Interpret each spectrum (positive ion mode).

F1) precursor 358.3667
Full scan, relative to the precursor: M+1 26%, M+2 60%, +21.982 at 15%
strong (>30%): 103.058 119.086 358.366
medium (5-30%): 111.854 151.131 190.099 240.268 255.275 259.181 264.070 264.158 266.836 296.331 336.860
Tentative composition C22H48NO2+. This scan alone may not settle the call. RT 510 s. Energy setting: 15.

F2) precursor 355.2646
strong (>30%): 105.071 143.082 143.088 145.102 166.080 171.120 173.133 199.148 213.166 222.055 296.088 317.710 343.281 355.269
Tentative composition C24H35O2+. The call may need more than this one scan. Much of the strong signal is not assigned to this ion. The spectrum may be mixed. RT 492 s. Energy setting: 15.

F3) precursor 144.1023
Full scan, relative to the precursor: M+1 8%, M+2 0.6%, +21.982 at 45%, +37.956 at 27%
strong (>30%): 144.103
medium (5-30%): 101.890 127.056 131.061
Tentative composition C7H14NO2+. RT 603 s. Energy setting: 15.

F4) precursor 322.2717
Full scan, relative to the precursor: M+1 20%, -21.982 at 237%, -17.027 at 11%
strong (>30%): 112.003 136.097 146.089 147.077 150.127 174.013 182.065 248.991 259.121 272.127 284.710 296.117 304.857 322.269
Tentative composition C18H37NNaO2+. This ion alone may not settle the call. Much of the strong signal is not assigned to this ion. RT 566 s. Energy setting: 15.

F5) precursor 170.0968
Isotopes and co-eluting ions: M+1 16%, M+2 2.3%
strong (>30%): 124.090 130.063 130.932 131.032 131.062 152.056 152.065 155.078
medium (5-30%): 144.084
Composition C12H12N+; not identified further. This scan alone may not settle the call. Much of the strong signal is not assigned to this ion. RT 571 s. Energy setting: 15.

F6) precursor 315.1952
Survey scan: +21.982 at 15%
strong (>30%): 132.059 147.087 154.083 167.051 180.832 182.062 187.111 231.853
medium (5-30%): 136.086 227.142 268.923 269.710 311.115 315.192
Composition C20H27O3+; not identified further. This scan alone may not settle the call. Much of the strong signal is not assigned to this ion. RT 502 s. Energy setting: 15.

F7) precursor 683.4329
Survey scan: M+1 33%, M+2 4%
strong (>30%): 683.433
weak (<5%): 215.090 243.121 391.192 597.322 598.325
[M+H]+ of C37H62O11, probably Dereplicator Identification - 26-deoxylaidlomycin, CCC(=O)OC(C(C)C(=O)O)C(C)C1OC2(CCC(C)(C3CCC(C)(C4OC(C5OC(C)(O)C(C)CC5C)CC4C)O3)O2)CC(O)C1C. This scan alone may not settle the call. Estimated probability 0.77. RT 541 s. Energy setting: 15.
Candidates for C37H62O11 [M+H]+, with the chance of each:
0.77 Dereplicator Identification - 26-deoxylaidlomycin, CCC(=O)OC(C(C)C(=O)O)C(C)C1OC2(CCC(C)(C3CCC(C)(C4OC(C5OC(C)(O)C(C)CC5C)CC4C)O3)O2)CC(O)C1C
0.23 something else
Annotated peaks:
215.090 C10H15O5+
597.322 C31H49O11+ loss of C6H14
683.433 C37H63O11+ (precursor)

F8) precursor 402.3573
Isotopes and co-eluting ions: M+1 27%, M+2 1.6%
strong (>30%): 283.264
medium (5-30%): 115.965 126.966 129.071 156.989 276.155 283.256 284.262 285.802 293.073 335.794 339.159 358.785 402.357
Tentatively 2-hexadecanoyloxyethyl-bis(2-hydroxyethyl)-methylazanium, CCCCCCCCCCCCCCCC(=O)OCC[N+](C)(CCO)CCO or a related isomer (C23H48NO4, [M]+). This scan alone may not settle the call. Estimated probability 0.64. RT 499 s. Energy setting: 15.
Candidates, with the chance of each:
0.64 2-hexadecanoyloxyethyl-bis(2-hydroxyethyl)-methylazanium, CCCCCCCCCCCCCCCC(=O)OCC[N+](C)(CCO)CCO as [M]+
0.03 2-[2-[2-(methylamino)ethoxy]ethoxy]ethyl hexadecanoate, CCCCCCCCCCCCCCCC(=O)OCCOCCOCCNC as [M+H]+
0.33 something else
Annotated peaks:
129.071 C10H9+
283.264 C18H35O2+ loss of C5H13NO2
402.357 C23H48NO4+ (precursor)

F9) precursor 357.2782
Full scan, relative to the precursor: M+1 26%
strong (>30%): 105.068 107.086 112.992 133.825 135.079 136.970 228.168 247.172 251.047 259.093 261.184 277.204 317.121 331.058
Tentative composition C24H37O2+. Much of the strong signal is not assigned to this ion. RT 482 s. Energy setting: 15.

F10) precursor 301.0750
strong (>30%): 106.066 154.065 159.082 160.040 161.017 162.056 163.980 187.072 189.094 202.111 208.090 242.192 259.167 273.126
Composition C18H15NaOP+; not identified further. This ion alone may not settle the call. Much of the strong signal is not assigned to this ion. The spectrum may be mixed. RT 650 s. Energy setting: 15.

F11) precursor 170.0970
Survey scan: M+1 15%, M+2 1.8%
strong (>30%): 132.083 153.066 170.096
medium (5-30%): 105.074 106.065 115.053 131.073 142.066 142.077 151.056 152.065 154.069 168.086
Mass differences fit C2H4 to 142.066. Fragments with one fitting formula: 142.066 C10H8N+. RT 592 s. Energy setting: 15.

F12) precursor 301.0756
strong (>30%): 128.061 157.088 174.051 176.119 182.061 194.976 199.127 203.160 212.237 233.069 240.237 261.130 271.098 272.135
Composition C18H15NaOP+; not identified further. This ion alone may not settle the call. Much of the strong signal is not assigned to this ion. The spectrum may be mixed. RT 608 s. Energy setting: 15.

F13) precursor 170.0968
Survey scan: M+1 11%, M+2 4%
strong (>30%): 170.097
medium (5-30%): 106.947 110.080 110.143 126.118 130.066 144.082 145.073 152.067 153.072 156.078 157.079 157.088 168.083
Composition C12H12N+; not identified further. This scan alone may not settle the call. Much of the strong signal is not assigned to this ion. RT 631 s. Energy setting: 15.

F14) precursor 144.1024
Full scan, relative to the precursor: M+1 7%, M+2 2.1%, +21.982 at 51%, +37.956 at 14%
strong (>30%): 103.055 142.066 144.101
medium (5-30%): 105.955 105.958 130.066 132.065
Tentative composition C7H14NO2+. Much of the strong signal is not assigned to this ion. RT 554 s. Energy setting: 15.

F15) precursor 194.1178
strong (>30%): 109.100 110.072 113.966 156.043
Tentative composition C11H16NO2+. This scan alone may not settle the call. The spectrum may be mixed. RT 494 s. Energy setting: 15.

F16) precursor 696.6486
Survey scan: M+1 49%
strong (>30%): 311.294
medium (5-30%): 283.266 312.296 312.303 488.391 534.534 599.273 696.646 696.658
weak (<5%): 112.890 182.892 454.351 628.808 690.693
Tentative composition C43H86NO5+. Estimated probability 0.63. RT 604 s. Energy setting: 15.
Candidates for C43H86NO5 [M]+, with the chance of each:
0.14 2-hydroxyethyl-methyl-bis(2-octadecanoyloxyethyl)azanium, CCCCCCCCCCCCCCCCCC(=O)OCC[N+](C)(CCO)CCOC(=O)CCCCCCCCCCCCCCCCC
0.86 something else
Annotated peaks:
311.294 C20H39O2+
696.646 C43H86NO5+ (precursor)
696.658 C43H86NO5+ (precursor)

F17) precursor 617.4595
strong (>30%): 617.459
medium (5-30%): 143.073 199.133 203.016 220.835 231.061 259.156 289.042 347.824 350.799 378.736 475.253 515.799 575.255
Tentative composition C32H66NaO9+. This ion alone may not settle the call. RT 640 s. Energy setting: 15.

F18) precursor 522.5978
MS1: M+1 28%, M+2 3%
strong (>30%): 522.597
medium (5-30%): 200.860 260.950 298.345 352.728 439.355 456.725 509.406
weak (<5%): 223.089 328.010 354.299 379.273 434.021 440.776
Tentative composition C36H76N+. This scan alone may not settle the call. RT 588 s. Energy setting: 15.

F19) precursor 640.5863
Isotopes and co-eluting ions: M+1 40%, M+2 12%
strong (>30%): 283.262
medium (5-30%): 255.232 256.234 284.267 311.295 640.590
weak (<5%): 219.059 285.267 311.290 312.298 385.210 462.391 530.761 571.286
Tentative composition C39H78NO5+. RT 575 s. Energy setting: 15.
Annotated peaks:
255.232 C16H31O2+
283.262 C18H35O2+
311.295 C20H39O2+
640.590 C39H78NO5+ (precursor)

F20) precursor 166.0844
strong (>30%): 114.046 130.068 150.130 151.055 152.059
Tentative composition C7H13NNaO2+. This ion alone may not settle the call. Much of the strong signal is not assigned to this ion. The spectrum may be mixed. RT 596 s. Energy setting: 15.

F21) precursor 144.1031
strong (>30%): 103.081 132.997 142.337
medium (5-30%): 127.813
Tentative composition C7H14NO2+. This scan alone may not settle the call. Much of the strong signal is not assigned to this ion. The spectrum may be mixed. RT 486 s. Energy setting: 15.

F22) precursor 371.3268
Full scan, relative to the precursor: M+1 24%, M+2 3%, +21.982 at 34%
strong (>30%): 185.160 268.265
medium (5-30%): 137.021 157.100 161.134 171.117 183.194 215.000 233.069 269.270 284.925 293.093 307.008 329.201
Tentative composition C21H43N2O3+. Much of the strong signal is not assigned to this ion. RT 478 s. Energy setting: 15.

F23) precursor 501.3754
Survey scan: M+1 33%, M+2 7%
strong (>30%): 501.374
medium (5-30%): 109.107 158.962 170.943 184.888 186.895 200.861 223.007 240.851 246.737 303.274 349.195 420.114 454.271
Tentative composition C26H54NaO7+. This ion alone may not settle the call. RT 600 s. Energy setting: 15.

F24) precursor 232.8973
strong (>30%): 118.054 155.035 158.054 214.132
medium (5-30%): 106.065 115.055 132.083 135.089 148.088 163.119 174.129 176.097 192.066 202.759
Unassigned. The spectrum may be mixed. RT 661 s. Energy setting: 15.

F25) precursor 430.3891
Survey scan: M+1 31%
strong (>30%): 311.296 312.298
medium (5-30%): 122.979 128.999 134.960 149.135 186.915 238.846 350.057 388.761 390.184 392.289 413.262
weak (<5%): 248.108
Tentative composition C25H52NO4+. This scan alone may not settle the call. Estimated probability 0.79. RT 519 s. Energy setting: 15.
Annotated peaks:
311.296 C20H39O2+ loss of C5H13NO2

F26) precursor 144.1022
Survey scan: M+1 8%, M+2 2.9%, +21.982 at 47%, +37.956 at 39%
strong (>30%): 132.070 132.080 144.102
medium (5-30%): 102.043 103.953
Composition C7H14NO2+; not identified further. This scan alone may not settle the call. Much of the strong signal is not assigned to this ion. RT 635 s. Energy setting: 15.

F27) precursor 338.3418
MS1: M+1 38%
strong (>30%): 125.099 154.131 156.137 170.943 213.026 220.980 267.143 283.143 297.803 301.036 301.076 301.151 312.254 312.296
Tentative composition C22H44NO+. This scan alone may not settle the call. Much of the strong signal is not assigned to this ion. RT 660 s. Energy setting: 15.

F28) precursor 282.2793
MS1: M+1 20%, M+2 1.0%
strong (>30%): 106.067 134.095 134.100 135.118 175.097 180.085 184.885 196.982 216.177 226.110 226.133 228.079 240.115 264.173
Tentative composition C18H36NO+. Much of the strong signal is not assigned to this ion. RT 583 s. Energy setting: 15.

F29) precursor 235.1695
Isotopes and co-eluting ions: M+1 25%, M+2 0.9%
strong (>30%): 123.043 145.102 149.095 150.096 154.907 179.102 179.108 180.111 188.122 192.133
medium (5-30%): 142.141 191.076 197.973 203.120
Composition C15H23O2+; not identified further. This scan alone may not settle the call. Much of the strong signal is not assigned to this ion. RT 510 s. Energy setting: 15.

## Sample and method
Mass spectrometer: Waters SYNAPT G2-S
